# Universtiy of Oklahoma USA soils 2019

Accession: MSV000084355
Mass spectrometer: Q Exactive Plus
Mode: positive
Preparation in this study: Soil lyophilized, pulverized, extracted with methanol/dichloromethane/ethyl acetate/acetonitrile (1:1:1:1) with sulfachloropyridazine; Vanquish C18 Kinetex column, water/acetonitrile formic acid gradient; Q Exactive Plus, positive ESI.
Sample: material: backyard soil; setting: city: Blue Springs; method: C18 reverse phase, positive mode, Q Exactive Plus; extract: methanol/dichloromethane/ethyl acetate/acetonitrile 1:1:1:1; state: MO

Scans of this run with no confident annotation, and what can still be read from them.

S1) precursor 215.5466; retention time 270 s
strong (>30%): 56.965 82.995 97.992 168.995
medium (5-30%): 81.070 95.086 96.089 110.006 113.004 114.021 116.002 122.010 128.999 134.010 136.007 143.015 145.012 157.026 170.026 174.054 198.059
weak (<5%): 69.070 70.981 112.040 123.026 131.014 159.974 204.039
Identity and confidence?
No formula scored well. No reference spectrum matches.

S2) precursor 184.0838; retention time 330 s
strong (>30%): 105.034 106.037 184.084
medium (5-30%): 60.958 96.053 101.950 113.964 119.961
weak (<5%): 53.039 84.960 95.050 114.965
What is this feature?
Neutral losses: C6H6 to 106.037. The ion is C13H11O+. What was isolated is the M+1 isotope of that ion.

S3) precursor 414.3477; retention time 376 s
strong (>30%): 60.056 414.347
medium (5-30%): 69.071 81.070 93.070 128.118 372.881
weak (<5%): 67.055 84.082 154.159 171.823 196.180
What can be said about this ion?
Fragment formulas: 196.180 C11H22N3+, 128.118 C6H14N3+, 93.070 C7H9+, 84.082 C5H10N+, 81.070 C6H9+, 69.071 C5H9+. Tentative composition C26H44N3O+. Confidence 0.59.
Chance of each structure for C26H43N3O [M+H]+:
  CCCCCCC1CCC2CC3=C(CCCC4CCNC(N)=N4)C(=O)CC31C2(C)C (0.43)
  CC1(C)CCCC2(C)C3=C(CCC12)C1(C)CCC2(C)NC(N)=NCC2C1(C)CC3O (0.04)
  something else (0.53)

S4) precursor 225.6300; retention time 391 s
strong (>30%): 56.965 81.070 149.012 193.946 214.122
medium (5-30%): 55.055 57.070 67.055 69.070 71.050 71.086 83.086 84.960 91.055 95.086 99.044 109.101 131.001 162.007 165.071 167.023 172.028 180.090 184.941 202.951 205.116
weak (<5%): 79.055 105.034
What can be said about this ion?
No formula scored well. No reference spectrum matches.

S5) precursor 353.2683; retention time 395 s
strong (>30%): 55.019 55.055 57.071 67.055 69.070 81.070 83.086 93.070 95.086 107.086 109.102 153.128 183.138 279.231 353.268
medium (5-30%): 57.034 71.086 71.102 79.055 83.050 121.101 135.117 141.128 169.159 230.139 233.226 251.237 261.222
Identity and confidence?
Fragments: 279.231 C18H31O2+, 95.086 C7H11+, 93.070 C7H9+, 81.070 C6H9+, 69.070 C5H9+, 67.055 C5H7+. Tentatively the lipid MG 18:2;O (C21H38O5, [M+H-H2O]+). Confidence 0.52.

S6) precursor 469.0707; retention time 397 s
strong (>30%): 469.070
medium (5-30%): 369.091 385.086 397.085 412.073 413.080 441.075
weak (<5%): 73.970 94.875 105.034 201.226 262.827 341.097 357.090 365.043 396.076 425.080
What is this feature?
Neutral losses: CO to 441.075, CO2 to 425.080. Tentative composition C30H13O6+. Confidence 0.80.

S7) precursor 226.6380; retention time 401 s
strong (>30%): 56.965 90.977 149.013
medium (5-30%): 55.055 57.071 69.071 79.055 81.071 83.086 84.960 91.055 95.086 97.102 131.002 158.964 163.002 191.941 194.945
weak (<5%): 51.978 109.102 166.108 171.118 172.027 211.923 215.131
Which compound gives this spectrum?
No formula scored well. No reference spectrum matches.

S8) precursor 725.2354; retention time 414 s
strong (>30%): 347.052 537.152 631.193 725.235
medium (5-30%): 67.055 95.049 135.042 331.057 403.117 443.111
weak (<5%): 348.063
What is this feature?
Fragments with one fitting formula: 95.049 C6H7O+, 67.055 C5H7+. No formula scored well. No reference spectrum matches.
